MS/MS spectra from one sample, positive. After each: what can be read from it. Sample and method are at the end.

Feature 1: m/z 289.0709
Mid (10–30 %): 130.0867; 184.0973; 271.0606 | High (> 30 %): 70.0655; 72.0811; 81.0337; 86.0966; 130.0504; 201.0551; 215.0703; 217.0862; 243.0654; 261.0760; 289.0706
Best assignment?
Mass differences fit H2O to 271.0606, CO to 261.0760, CH2O2 to 243.0654, C2H2O3 to 215.0703. Low-mass fragments fit 130.0867 C6H12NO2+, 130.0504 C5H8NO3+, 86.0966 C5H12N+, 81.0337 C5H5O+, 72.0811 C4H10N+, 70.0655 C4H8N+. Formula: undetermined. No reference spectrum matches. tR 1.3 min.

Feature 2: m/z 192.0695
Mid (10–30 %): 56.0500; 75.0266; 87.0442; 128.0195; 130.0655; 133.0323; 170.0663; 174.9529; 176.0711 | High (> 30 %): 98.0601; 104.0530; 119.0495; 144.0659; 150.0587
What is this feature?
[M+H]+ of C7H13NO3S; best candidate, uncertain: N-acetyl-dl-methionine, CSCCC(NC(C)=O)C(=O)O. Class: Carboxylic acids and derivatives. Confidence 0.52. tR 1.3 min.
Peak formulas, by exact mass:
56.0500 = C3H6N+
75.0266 = C3H7S+
87.0442 = C4H7O2+
98.0601 = C5H8NO+ loss of C2H6O2S
104.0530 = C4H10NS+ loss of C3H4O3
133.0323 = C5H9O2S+ loss of C2H5NO
144.0659 = C6H10NO3+ loss of CH4S
150.0587 = C5H12NO2S+ loss of C2H2O
Structure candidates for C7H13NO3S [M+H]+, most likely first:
52% N-acetyl-dl-methionine, CSCCC(NC(C)=O)C(=O)O
48% not listed

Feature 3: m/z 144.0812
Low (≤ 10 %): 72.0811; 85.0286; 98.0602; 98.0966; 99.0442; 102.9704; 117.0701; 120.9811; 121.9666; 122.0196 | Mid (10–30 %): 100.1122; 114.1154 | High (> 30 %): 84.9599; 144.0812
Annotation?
Best ion formula, uncertain: C10H10N+. May be an in-source fragment. tR 1.5 min.

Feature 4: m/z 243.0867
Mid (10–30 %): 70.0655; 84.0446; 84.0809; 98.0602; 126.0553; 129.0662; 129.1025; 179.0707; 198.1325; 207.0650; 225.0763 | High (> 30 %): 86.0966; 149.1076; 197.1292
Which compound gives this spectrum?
Mass differences fit H2O to 225.0763, 2 H2O to 207.0650, CH2O2 + H2O to 179.0707. Low-mass fragments fit 126.0553 C6H8NO2+, 98.0602 C5H8NO+, 84.0809 C5H10N+, 84.0446 C4H6NO+, 70.0655 C4H8N+. Formula: undetermined. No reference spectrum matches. tR 1.4 min.

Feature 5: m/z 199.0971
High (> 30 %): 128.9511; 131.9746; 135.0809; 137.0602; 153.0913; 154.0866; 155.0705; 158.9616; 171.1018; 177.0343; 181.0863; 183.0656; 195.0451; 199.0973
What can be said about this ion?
Mass differences fit H2O to 181.0863, CO to 171.1018, CH2O2 to 153.0913, CH2O2 + H2O to 135.0809. Low-mass fragments fit 171.1018 C9H15O3+, 155.0705 C8H11O3+, 154.0866 C8H12NO2+, 137.0602 C8H9O2+, 135.0809 C9H11O+. Formula: undetermined. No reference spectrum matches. tR 1.3 min.

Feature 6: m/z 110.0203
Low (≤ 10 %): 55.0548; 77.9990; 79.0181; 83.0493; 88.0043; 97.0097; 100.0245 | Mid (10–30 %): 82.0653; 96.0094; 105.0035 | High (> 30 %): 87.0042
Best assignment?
Likely magnesium adduct ion: MgC2H4N3O+. Confidence 0.91. tR 1.6 min.

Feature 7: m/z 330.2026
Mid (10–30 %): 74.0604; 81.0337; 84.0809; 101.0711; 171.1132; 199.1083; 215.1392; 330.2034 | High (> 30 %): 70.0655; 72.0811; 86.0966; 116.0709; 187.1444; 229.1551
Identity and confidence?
Likely formula C15H27N3O5 ([M+H]+, ion C15H28N3O5+). Confidence 0.95. tR 1.6 min.
Peak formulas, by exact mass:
70.0655 = C4H8N+
72.0811 = C4H10N+
74.0604 = C3H8NO+
81.0337 = C5H5O+
84.0809 = C5H10N+
86.0966 = C5H12N+
101.0711 = C4H9N2O+
116.0709 = C5H10NO2+
171.1132 = C8H15N2O2+
187.1444 = C9H19N2O2+
199.1083 = C9H15N2O3+
215.1392 = C10H19N2O3+
229.1551 = C11H21N2O3+
330.2034 = precursor
Structure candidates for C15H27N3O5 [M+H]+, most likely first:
18% Thr-Ile-Pro, CCC(C)C(NC(=O)C(N)C(C)O)C(=O)N1CCCC1C(=O)O
4% Thr-Pro-Ile, CCC(C)C(NC(=O)C1CCCN1C(=O)C(N)C(C)O)C(=O)O
78% not listed

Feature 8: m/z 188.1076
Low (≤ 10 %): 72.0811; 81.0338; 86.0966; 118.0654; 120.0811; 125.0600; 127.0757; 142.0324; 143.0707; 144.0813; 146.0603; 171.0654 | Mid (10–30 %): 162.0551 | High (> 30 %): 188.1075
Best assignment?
Best ion formula, uncertain: C12H14NO+. A better scan would help confirm this. tR 1.5 min.

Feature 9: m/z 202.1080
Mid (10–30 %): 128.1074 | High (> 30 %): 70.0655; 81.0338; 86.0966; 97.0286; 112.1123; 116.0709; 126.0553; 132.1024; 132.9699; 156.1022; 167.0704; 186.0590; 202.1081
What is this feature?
Likely formula C9H15NO4 ([M+H]+, ion C9H16NO4+). Confidence 0.82. tR 1.4 min.
Peak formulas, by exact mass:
70.0655 = C4H8N+
81.0338 = C5H5O+
86.0966 = C5H12N+
97.0286 = C5H5O2+
112.1123 = C7H14N+ loss of C2H2O4
116.0709 = C5H10NO2+ loss of C4H6O2
126.0553 = C6H8NO2+ loss of C3H8O2
128.1074 = C7H14NO+ loss of C2H2O3
132.1024 = C6H14NO2+ loss of C3H2O2
156.1022 = C8H14NO2+ loss of CH2O2
167.0704 = C9H11O3+ loss of H2O + NH3
202.1081 = precursor

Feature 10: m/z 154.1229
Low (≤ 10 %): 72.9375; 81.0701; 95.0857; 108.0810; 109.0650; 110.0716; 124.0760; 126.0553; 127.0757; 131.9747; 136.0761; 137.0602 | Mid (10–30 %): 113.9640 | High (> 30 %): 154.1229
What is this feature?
The ion is C9H16NO+. tR 1.3 min.

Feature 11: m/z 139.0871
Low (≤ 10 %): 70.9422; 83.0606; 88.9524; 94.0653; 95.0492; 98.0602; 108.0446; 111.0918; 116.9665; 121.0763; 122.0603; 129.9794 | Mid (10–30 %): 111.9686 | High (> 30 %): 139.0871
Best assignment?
Best ion formula, uncertain: C7H11N2O+. tR 1.4 min.

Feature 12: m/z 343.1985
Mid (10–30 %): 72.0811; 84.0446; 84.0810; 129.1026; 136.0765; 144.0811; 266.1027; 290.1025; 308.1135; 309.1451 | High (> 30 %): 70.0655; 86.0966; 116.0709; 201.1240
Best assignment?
Likely formula C15H26N4O5 ([M+H]+, ion C15H27N4O5+). A better scan would help confirm this. Confidence 0.81. tR 1.4 min.
Peak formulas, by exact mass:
70.0655 = C4H8N+
72.0811 = C4H10N+
84.0446 = C4H6NO+
84.0810 = C5H10N+
86.0966 = C5H12N+
116.0709 = C5H10NO2+
129.1026 = C6H13N2O+
136.0765 = C8H10NO+
144.0811 = C10H10N+
201.1240 = C9H17N2O3+
Structure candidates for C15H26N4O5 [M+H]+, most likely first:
20% Asn-Ile-Pro, CCC(C)C(NC(=O)C(N)CC(N)=O)C(=O)N1CCCC1C(=O)O
6% Asn-Leu-Pro, CC(C)CC(NC(=O)C(N)CC(N)=O)C(=O)N1CCCC1C(=O)O
74% not listed

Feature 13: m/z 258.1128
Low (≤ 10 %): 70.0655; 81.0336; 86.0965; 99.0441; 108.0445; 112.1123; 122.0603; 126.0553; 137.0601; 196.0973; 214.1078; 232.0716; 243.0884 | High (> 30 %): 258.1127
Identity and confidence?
Best ion formula, uncertain: C15H16NO3+. Confidence 0.79. tR 1.5 min.
Peak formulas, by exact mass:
70.0655 = C4H8N+
81.0336 = C5H5O+
99.0441 = C5H7O2+
108.0445 = C6H6NO+
122.0603 = C7H8NO+
126.0553 = C6H8NO2+
137.0601 = C8H9O2+
258.1127 = precursor
Structure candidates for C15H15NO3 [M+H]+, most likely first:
10% N-[(4-hydroxy-3-methoxyphenyl)methyl]benzamide, COc1cc(CNC(=O)c2ccccc2)ccc1O
90% not listed

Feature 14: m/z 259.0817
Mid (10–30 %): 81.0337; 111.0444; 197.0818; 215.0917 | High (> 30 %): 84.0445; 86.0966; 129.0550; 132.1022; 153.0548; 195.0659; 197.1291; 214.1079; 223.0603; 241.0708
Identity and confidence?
Mass differences fit H2O to 241.0708, 2 H2O to 223.0603, CO2 to 215.0917, CH2O2 + H2O to 195.0659. Low-mass fragments fit 153.0548 C8H9O3+, 129.0550 C6H9O3+, 111.0444 C6H7O2+, 84.0445 C4H6NO+, 81.0337 C5H5O+. Formula: undetermined. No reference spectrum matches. tR 1.3 min.

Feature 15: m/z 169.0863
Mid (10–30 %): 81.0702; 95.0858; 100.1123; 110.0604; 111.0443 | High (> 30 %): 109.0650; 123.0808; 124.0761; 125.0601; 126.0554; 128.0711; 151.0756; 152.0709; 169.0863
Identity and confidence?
Mass differences fit H2O to 151.0756, CH2O2 to 123.0808, C2H4O2 to 109.0650, C2H2O3 to 95.0858. Low-mass fragments fit 128.0711 C6H10NO2+, 126.0554 C6H8NO2+, 125.0601 C7H9O2+, 124.0761 C7H10NO+, 123.0808 C8H11O+, 111.0443 C6H7O2+, 110.0604 C6H8NO+, 109.0650 C7H9O+, 95.0858 C7H11+, 81.0702 C6H9+. Formula: undetermined. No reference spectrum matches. tR 1.4 min.

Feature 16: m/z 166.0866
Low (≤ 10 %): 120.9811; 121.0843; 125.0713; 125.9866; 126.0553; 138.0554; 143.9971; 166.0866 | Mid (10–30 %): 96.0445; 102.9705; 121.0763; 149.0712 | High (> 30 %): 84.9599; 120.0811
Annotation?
The ion is C9H12NO2+. Some main peaks are unassigned, so the spectrum may be mixed. tR 1.6 min.

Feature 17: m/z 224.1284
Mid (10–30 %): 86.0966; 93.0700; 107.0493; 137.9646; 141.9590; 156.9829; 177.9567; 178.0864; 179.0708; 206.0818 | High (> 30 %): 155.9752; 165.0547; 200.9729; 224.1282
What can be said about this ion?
Best ion formula, uncertain: C12H18NO3+. Confidence 0.79. tR 1.5 min.
Peak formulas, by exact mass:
86.0966 = C5H12N+
93.0700 = C7H9+
107.0493 = C7H7O+
165.0547 = C9H9O3+ loss of C3H9N
178.0864 = C10H12NO2+ loss of C2H6O
179.0708 = C10H11O3+ loss of C2H7N
224.1282 = precursor

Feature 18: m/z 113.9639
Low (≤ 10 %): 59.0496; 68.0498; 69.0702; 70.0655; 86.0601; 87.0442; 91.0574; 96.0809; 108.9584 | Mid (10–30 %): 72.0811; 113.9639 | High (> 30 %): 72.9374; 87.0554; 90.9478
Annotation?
Likely iron adduct ion: FeC2H4NO+. Confidence 0.97. tR 1.5 min.

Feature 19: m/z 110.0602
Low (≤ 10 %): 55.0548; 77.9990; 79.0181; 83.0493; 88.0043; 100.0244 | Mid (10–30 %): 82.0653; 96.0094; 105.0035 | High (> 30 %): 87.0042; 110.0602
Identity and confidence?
Best ion formula, uncertain: C6H8NO+. A better scan would help confirm this. Some main peaks are unassigned, so the spectrum may be mixed. tR 1.6 min.

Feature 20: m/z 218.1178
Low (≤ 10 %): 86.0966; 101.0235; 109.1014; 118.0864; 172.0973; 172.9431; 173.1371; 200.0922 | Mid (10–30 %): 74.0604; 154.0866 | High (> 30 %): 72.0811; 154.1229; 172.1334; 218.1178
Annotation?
Best ion formula, uncertain: C13H16NO2+. A better scan would help confirm this. tR 1.3 min.

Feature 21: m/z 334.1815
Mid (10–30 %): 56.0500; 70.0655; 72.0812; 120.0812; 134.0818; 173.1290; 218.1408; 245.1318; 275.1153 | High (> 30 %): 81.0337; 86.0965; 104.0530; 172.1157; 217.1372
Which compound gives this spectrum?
[M+H]+ of C14H27N3O4S; a weak lead is Met-Leu-Ala, CSCCC(N)C(=O)NC(CC(C)C)C(=O)NC(C)C(=O)O or something close to it. Confidence 0.50. tR 1.5 min.
Peak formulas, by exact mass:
56.0500 = C3H6N+
70.0655 = C4H8N+
72.0812 = C4H10N+
81.0337 = C5H5O+
86.0965 = C5H12N+
104.0530 = C4H10NS+
120.0812 = C8H10N+
134.0818 = C5H12NO3+
172.1157 = C9H18NS+
173.1290 = C8H17N2O2+
217.1372 = C10H21N2OS+
245.1318 = C11H21N2O2S+ loss of C3H7NO2
Structure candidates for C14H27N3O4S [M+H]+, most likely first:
13% Met-Leu-Ala, CSCCC(N)C(=O)NC(CC(C)C)C(=O)NC(C)C(=O)O
9% Met-Ile-Ala, CCC(C)C(NC(=O)C(N)CCSC)C(=O)NC(C)C(=O)O
78% not listed

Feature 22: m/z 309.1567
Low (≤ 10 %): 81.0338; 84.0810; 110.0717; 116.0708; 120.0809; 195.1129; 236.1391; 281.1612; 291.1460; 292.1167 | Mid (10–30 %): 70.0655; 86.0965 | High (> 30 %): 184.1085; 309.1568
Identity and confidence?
Best ion formula, uncertain: C14H21N4O4+. Confidence 0.58. tR 1.6 min.
Peak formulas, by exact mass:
70.0655 = C4H8N+
81.0338 = C5H5O+
84.0810 = C5H10N+
86.0965 = C5H12N+
110.0717 = C5H8N3+
116.0708 = C5H10NO2+
120.0809 = C8H10N+
184.1085 = C8H14N3O2+
195.1129 = C10H15N2O2+
236.1391 = C12H18N3O2+ loss of C2H3NO2
281.1612 = C13H21N4O3+ loss of CO
291.1460 = C14H19N4O3+ loss of H2O
309.1568 = precursor
Structure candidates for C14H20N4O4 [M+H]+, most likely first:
16% O=C1NCC(=O)N2CCCC2C(=O)NCC(=O)N2CCCC12
8% O=C1CNC(=O)C2CCCN2C(=O)C2CCCN2C(=O)CN1 (in silico)
76% not listed

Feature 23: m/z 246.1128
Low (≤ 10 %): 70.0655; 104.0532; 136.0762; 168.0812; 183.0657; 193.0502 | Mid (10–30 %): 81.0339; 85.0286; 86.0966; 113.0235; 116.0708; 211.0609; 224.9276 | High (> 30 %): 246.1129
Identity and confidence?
Best ion formula, uncertain: C14H16NO3+. Confidence 0.80. tR 1.5 min.
Peak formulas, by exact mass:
70.0655 = C4H8N+
81.0339 = C5H5O+
85.0286 = C4H5O2+
113.0235 = C5H5O3+
116.0708 = C5H10NO2+
136.0762 = C8H10NO+
168.0812 = C12H10N+ loss of C2H6O3
246.1129 = precursor

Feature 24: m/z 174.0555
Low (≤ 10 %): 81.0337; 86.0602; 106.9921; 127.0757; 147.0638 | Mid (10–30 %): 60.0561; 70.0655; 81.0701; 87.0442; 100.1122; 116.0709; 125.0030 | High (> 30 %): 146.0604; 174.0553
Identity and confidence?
Best ion formula, uncertain: C10H8NO2+. A better scan would help confirm this. Confidence 0.78. tR 1.3 min.
Peak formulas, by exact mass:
81.0337 = C5H5O+ loss of C5H3NO
146.0604 = C9H8NO+ loss of CO
174.0553 = precursor
Structure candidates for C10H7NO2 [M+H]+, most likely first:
17% 2-quinolinecarboxylic acid, O=C(O)c1ccc2ccccc2n1
83% not listed

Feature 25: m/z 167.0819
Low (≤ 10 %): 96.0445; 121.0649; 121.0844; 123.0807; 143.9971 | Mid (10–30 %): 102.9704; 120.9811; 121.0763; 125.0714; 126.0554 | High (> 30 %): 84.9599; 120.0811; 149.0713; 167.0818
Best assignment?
The ion is C8H11N2O2+. tR 1.6 min.

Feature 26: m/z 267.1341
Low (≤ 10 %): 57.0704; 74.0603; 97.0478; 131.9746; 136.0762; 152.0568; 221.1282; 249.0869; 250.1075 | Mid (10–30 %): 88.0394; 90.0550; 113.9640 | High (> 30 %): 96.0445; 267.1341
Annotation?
Likely formula C13H18N2O4 ([M+H]+, ion C13H19N2O4+). A better scan would help confirm this. Confidence 0.77. tR 1.3 min.
Peak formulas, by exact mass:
57.0704 = C4H9+
74.0603 = C3H8NO+
88.0394 = C3H6NO2+
90.0550 = C3H8NO2+
96.0445 = C5H6NO+
136.0762 = C8H10NO+
221.1282 = C12H17N2O2+ loss of CH2O2
250.1075 = C13H16NO4+ loss of NH3
267.1341 = precursor

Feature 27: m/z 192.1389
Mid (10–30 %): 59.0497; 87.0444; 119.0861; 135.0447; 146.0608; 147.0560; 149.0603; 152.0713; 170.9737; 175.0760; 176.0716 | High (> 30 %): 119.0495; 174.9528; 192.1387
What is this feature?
The ion is C12H18NO+. A better scan would help confirm this. tR 1.6 min.

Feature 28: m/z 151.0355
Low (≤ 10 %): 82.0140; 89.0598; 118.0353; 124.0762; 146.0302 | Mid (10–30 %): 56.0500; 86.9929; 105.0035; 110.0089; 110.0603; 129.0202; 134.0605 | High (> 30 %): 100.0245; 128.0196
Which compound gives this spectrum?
Likely magnesium adduct ion: MgC5H7N2O2+. Confidence 0.79. tR 1.3 min.

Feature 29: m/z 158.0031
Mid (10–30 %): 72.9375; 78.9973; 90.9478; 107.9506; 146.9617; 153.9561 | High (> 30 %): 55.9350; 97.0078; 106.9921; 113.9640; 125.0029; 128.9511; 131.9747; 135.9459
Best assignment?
Likely inorganic or metal-containing ion. Confidence 0.80. tR 1.4 min.

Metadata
Organism or sample type: Homo sapiens
Instrument: Q Exactive
Study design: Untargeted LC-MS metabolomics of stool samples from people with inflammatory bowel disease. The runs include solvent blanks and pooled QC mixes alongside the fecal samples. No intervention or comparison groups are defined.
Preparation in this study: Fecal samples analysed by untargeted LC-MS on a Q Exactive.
Material: feces
Clinical group: inflammatory bowel disease
Project: IBD Stool Samples Metabolomics
